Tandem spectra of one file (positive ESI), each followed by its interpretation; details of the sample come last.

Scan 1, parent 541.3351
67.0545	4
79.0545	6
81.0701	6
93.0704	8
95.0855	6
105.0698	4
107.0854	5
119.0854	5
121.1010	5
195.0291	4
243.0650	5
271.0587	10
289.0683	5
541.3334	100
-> Small ions: 119.0854 C9H11+, 107.0854 C8H11+, 105.0698 C8H9+, 95.0855 C7H11+, 93.0704 C7H9+, 81.0701 C6H9+, 79.0545 C6H7+, 67.0545 C5H7+. No formula scored well. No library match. RT = 6.7 min

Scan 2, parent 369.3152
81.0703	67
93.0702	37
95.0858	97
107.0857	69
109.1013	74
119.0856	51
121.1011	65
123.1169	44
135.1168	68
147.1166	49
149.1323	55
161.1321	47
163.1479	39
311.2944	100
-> Small ions: 163.1479 C12H19+, 161.1321 C12H17+, 149.1323 C11H17+, 123.1169 C9H15+, 119.0856 C9H11+, 109.1013 C8H13+, 107.0857 C8H11+, 95.0858 C7H11+, 93.0702 C7H9+, 81.0703 C6H9+. No formula scored well. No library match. RT = 6.7 min

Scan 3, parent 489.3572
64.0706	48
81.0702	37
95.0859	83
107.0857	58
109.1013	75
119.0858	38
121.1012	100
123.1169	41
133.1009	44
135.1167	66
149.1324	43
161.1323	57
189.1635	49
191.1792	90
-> Small ions: 161.1323 C12H17+, 149.1324 C11H17+, 123.1169 C9H15+, 119.0858 C9H11+, 109.1013 C8H13+, 107.0857 C8H11+, 95.0859 C7H11+, 81.0702 C6H9+. No formula scored well. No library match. RT = 6.8 min

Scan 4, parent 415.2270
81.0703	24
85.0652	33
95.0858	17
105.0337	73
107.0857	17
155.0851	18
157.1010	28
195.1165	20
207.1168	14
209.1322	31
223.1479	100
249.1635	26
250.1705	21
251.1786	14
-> Small ions: 157.1010 C12H13+, 155.0851 C12H11+, 107.0857 C8H11+, 95.0858 C7H11+, 85.0652 C5H9O+, 81.0703 C6H9+. No formula scored well. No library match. RT = 6.9 min

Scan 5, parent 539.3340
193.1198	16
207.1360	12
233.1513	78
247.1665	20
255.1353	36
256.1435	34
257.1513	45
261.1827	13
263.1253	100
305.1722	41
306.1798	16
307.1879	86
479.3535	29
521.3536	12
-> No formula scored well. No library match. RT = 6.9 min

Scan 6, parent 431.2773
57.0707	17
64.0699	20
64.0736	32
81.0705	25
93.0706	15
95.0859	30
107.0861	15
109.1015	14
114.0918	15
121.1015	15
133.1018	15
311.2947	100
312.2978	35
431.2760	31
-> Small ions: 114.0918 C6H12NO+, 109.1015 C8H13+, 107.0861 C8H11+, 95.0859 C7H11+, 93.0706 C7H9+, 81.0705 C6H9+. No formula scored well. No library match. RT = 6.9 min

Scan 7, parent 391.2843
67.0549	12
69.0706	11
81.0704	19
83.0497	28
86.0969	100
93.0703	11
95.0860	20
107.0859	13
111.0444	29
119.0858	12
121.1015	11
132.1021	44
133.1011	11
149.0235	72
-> Small ions: 132.1021 C6H14NO2+, 119.0858 C9H11+, 111.0444 C6H7O2+, 107.0859 C8H11+, 95.0860 C7H11+, 93.0703 C7H9+, 86.0969 C5H12N+, 83.0497 C5H7O+, 81.0704 C6H9+, 69.0706 C5H9+, 67.0549 C5H7+. No formula scored well. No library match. RT = 6.9 min

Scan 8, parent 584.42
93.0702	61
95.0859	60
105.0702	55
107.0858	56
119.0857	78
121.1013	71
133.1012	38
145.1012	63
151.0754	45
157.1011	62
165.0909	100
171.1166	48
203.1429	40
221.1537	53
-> Ion formula probably C40H55O3+. The selected precursor is its M+1 isotope peak. RT = 7.0 min

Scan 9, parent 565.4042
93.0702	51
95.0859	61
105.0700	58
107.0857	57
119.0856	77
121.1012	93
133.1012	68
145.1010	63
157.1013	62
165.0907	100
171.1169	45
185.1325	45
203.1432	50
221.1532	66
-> Small ions: 171.1169 C13H15+, 157.1013 C12H13+, 119.0856 C9H11+, 107.0857 C8H11+, 105.0700 C8H9+, 95.0859 C7H11+, 93.0702 C7H9+. No formula scored well. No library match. RT = 7.0 min

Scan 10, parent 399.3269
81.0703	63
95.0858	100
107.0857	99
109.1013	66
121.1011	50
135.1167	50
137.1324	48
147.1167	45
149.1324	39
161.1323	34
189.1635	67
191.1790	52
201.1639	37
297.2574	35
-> Small ions: 161.1323 C12H17+, 149.1324 C11H17+, 137.1324 C10H17+, 109.1013 C8H13+, 107.0857 C8H11+, 95.0858 C7H11+, 81.0703 C6H9+. No formula scored well. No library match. RT = 7.0 min

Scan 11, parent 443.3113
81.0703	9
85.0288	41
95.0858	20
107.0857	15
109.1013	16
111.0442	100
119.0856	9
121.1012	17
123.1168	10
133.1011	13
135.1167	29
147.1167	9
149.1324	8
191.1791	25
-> Small ions: 149.1324 C11H17+, 123.1168 C9H15+, 119.0856 C9H11+, 111.0442 C6H7O2+, 109.1013 C8H13+, 107.0857 C8H11+, 95.0858 C7H11+, 85.0288 C4H5O2+, 81.0703 C6H9+. No formula scored well. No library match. RT = 7.1 min

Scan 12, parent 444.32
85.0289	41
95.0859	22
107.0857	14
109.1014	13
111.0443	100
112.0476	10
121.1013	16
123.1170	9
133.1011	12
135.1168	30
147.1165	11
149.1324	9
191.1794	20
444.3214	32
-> Small ions: 149.1324 C11H17+, 123.1170 C9H15+, 111.0443 C6H7O2+, 109.1014 C8H13+, 107.0857 C8H11+, 95.0859 C7H11+, 85.0289 C4H5O2+. No formula scored well. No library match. RT = 7.1 min

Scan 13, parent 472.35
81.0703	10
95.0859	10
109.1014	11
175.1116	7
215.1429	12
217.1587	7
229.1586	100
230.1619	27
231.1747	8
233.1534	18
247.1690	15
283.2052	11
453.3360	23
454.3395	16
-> Ion formula C30H47O4+; adduct and structure open. The selected precursor is its M+1 isotope peak. RT = 7.1 min

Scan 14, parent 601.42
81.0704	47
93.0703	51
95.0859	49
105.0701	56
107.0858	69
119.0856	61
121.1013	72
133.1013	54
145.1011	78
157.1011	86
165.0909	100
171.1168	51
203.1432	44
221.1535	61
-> Small ions: 171.1168 C13H15+, 157.1011 C12H13+, 119.0856 C9H11+, 107.0858 C8H11+, 105.0701 C8H9+, 95.0859 C7H11+, 93.0703 C7H9+, 81.0704 C6H9+. No formula scored well. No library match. RT = 7.2 min

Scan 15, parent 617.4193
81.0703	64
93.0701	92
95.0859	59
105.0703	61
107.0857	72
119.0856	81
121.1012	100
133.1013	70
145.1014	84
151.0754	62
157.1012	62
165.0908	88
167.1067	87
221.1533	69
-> Small ions: 157.1012 C12H13+, 119.0856 C9H11+, 107.0857 C8H11+, 105.0703 C8H9+, 95.0859 C7H11+, 93.0701 C7H9+, 81.0703 C6H9+. No formula scored well. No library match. RT = 7.2 min

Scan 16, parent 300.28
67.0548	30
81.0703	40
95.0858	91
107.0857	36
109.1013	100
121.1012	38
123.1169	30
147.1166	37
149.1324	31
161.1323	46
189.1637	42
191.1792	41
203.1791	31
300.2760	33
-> Small ions: 95.0858 C7H11+, 81.0703 C6H9+, 67.0548 C5H7+. No formula scored well. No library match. RT = 7.2 min

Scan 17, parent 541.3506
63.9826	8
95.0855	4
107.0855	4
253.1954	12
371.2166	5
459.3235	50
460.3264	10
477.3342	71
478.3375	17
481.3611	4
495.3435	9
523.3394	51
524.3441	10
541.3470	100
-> Small ions: 107.0855 C8H11+, 95.0855 C7H11+. No formula scored well. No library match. RT = 7.2 min

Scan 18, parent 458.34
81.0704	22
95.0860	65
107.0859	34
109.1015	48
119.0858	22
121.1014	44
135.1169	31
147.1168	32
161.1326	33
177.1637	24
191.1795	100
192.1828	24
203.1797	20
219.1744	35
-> Small ions: 161.1326 C12H17+, 119.0858 C9H11+, 109.1015 C8H13+, 107.0859 C8H11+, 95.0860 C7H11+, 81.0704 C6H9+. No formula scored well. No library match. RT = 7.2 min

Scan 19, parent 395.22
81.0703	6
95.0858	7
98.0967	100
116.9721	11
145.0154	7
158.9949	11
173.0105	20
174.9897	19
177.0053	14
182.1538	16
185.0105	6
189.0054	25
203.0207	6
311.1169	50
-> Small ions: 98.0967 C6H12N+, 95.0858 C7H11+, 81.0703 C6H9+. No formula scored well. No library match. RT = 7.2 min

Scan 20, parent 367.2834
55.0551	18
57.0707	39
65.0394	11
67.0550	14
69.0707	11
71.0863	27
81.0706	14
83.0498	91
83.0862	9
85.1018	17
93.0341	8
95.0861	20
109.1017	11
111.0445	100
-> Small ions: 111.0445 C6H7O2+, 109.1017 C8H13+, 95.0861 C7H11+, 93.0341 C6H5O+, 85.1018 C6H13+, 83.0862 C6H11+, 83.0498 C5H7O+, 81.0706 C6H9+, 71.0863 C5H11+. No formula scored well. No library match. RT = 7.3 min

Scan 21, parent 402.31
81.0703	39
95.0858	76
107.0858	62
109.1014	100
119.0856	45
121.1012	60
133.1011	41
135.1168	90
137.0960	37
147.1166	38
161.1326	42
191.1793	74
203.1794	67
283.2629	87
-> Small ions: 161.1326 C12H17+, 137.0960 C9H13O+, 119.0856 C9H11+, 109.1014 C8H13+, 107.0858 C8H11+, 95.0858 C7H11+, 81.0703 C6H9+. No formula scored well. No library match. RT = 7.4 min

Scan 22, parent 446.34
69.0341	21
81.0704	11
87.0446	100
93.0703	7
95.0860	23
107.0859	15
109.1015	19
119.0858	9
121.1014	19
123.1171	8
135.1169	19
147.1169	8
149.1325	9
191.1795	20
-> Small ions: 149.1325 C11H17+, 123.1171 C9H15+, 119.0858 C9H11+, 109.1015 C8H13+, 107.0859 C8H11+, 95.0860 C7H11+, 93.0703 C7H9+, 87.0446 C4H7O2+, 81.0704 C6H9+, 69.0341 C4H5O+. No formula scored well. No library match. RT = 7.4 min

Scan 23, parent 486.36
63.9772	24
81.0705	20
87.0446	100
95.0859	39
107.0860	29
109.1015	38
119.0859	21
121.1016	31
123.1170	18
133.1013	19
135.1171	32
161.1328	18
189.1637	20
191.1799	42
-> Small ions: 161.1328 C12H17+, 123.1170 C9H15+, 119.0859 C9H11+, 109.1015 C8H13+, 107.0860 C8H11+, 95.0859 C7H11+, 87.0446 C4H7O2+, 81.0705 C6H9+. No formula scored well. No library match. RT = 7.4 min

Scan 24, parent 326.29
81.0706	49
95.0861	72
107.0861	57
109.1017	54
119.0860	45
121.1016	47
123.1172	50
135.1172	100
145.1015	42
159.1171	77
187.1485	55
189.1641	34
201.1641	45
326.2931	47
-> Small ions: 123.1172 C9H15+, 119.0860 C9H11+, 109.1017 C8H13+, 107.0861 C8H11+, 95.0861 C7H11+, 81.0706 C6H9+. No formula scored well. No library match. RT = 7.4 min

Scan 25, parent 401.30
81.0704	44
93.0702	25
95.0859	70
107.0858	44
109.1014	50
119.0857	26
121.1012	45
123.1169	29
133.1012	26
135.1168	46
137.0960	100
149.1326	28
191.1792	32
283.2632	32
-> Small ions: 149.1326 C11H17+, 137.0960 C9H13O+, 123.1169 C9H15+, 119.0857 C9H11+, 109.1014 C8H13+, 107.0858 C8H11+, 95.0859 C7H11+, 93.0702 C7H9+, 81.0704 C6H9+. No formula scored well. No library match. RT = 7.5 min

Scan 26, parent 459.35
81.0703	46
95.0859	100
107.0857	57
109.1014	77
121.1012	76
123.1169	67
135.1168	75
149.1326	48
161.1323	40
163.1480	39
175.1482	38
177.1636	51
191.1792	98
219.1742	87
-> Small ions: 163.1480 C12H19+, 161.1323 C12H17+, 149.1326 C11H17+, 123.1169 C9H15+, 109.1014 C8H13+, 107.0857 C8H11+, 95.0859 C7H11+, 81.0703 C6H9+. No formula scored well. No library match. RT = 7.5 min

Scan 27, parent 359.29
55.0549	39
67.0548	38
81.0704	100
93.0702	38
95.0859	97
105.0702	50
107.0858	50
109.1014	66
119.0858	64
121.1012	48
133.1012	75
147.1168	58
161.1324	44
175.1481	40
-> Small ions: 119.0858 C9H11+, 109.1014 C8H13+, 107.0858 C8H11+, 105.0702 C8H9+, 95.0859 C7H11+, 93.0702 C7H9+, 81.0704 C6H9+, 67.0548 C5H7+, 55.0549 C4H7+. No formula scored well. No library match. RT = 7.6 min

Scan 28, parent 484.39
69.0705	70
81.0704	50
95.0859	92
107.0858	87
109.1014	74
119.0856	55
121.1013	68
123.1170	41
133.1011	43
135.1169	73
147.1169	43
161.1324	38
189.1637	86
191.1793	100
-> Small ions: 161.1324 C12H17+, 123.1170 C9H15+, 119.0856 C9H11+, 109.1014 C8H13+, 107.0858 C8H11+, 95.0859 C7H11+, 81.0704 C6H9+, 69.0705 C5H9+. No formula scored well. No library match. RT = 7.6 min

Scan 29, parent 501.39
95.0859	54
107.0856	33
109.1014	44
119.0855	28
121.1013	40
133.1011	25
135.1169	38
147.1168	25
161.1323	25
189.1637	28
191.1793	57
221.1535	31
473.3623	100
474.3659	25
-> Small ions: 161.1323 C12H17+, 119.0855 C9H11+, 109.1014 C8H13+, 107.0856 C8H11+, 95.0859 C7H11+. No formula scored well. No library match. RT = 7.6 min

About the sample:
Source: Euphorbiaceae
Mass spectrometer: Q-Exactive Plus
Preparation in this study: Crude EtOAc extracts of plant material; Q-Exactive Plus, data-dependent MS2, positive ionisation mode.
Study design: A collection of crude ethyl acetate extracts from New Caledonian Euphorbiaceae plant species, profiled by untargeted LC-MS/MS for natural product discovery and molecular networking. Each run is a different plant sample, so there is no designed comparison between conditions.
Extract: ethyl acetate
Method: Q-Exactive Plus, ddMS2, positive mode
Setting: New Caledonia
Material: plant crude extract
Title: New Caledonian Euphorbiaceae part1
Accession: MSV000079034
